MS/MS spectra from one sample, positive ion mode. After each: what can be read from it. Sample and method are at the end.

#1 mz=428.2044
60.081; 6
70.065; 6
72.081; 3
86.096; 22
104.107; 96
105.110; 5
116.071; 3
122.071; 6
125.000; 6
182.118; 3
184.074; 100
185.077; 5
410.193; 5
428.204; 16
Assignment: Likely the lipid LPC 9:1;O2 (C17H34NO9P, [M+H]+). Retention 2.6 min.
Peak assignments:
  60.081 C3H10N+
  70.065 C4H8N+
  86.096 C5H12N+
  104.107 C5H14NO+
  125.000 C2H6O4P+
  184.074 C5H15NO4P+
  410.193 C17H33NO8P+ loss of H2O
  428.204 C17H35NO9P+ precursor

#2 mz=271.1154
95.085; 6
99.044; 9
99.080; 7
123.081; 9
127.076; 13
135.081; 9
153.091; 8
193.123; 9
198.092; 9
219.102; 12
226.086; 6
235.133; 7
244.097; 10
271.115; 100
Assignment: Tentative composition C11H20NaO6+. A better scan would help confirm this. Retention 2.6 min.
Peak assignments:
  95.085 C7H11+
  99.044 C5H7O2+
  99.080 C6H11O+
  123.081 C8H11O+
  127.076 C7H11O2+
  135.081 C9H11O+
  153.091 C9H13O2+
  271.115 C11H20NaO6+ precursor

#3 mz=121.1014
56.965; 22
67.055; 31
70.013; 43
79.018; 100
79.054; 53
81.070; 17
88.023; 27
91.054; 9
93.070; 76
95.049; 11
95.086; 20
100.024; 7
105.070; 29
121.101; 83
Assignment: The ion is C9H13+. Retention 2.6 min.
Peak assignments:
  67.055 C5H7+ loss of C4H6
  79.054 C6H7+ loss of C3H6
  81.070 C6H9+ loss of C3H4
  91.054 C7H7+ loss of C2H6
  93.070 C7H9+ loss of C2H4
  95.086 C7H11+ loss of C2H2
  105.070 C8H9+ loss of CH4
  121.101 C9H13+ precursor

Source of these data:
Organism: Homo sapiens
Mass spectrometer: Q Exactive
Study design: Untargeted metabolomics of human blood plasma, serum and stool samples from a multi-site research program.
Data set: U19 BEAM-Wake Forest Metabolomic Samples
Tags: Serum, Plasma, Fecal
